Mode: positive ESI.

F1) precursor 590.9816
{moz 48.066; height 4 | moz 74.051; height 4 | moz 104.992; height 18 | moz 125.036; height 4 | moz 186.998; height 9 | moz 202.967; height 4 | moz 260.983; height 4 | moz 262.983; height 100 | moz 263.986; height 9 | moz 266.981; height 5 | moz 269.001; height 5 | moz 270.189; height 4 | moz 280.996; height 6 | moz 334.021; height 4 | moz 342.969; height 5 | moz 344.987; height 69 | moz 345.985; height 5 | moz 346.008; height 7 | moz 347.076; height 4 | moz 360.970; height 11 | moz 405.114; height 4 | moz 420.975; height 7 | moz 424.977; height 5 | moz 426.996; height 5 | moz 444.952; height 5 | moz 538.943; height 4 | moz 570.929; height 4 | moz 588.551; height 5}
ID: Likely inorganic or metal-containing ion. This scan alone may not settle the call. Estimated probability 0.65. Elutes at 10.7 min.

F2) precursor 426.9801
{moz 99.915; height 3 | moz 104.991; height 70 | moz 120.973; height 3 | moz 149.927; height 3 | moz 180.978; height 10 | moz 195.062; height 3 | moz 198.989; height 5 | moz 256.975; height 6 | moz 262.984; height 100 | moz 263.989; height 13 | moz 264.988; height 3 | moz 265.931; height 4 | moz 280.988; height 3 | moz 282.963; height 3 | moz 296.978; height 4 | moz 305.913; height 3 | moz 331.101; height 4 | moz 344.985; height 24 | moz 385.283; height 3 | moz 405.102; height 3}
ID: Likely inorganic or metal-containing ion. Estimated probability 0.80. Elutes at 10.7 min.

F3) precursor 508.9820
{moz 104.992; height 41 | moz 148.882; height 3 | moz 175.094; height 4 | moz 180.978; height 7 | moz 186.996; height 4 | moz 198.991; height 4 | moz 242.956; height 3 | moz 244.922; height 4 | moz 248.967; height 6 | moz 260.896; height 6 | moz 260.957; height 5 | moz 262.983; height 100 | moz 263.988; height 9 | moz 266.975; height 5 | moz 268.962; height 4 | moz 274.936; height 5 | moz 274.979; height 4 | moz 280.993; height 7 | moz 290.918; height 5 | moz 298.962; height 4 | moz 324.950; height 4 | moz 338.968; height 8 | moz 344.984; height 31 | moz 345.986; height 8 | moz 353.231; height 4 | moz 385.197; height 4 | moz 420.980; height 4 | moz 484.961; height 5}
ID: Likely inorganic or metal-containing ion. Estimated probability 0.80. Elutes at 10.7 min.

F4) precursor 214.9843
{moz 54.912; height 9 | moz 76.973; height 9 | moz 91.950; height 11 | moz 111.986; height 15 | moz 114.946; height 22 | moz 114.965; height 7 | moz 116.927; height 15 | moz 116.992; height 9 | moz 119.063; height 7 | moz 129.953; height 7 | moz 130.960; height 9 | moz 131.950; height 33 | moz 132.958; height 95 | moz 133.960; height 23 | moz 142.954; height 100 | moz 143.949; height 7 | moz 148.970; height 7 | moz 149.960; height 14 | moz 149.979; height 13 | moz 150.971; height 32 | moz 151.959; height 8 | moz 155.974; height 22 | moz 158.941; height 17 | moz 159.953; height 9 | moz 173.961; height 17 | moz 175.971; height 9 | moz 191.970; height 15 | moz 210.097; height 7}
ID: Likely inorganic or metal-containing ion. Estimated probability 0.80. Elutes at 11.0 min.

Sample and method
Acquired on: impact
Method: injection 20 uL
Extract: C18 solid-phase filter
Material: sea surface water
Project: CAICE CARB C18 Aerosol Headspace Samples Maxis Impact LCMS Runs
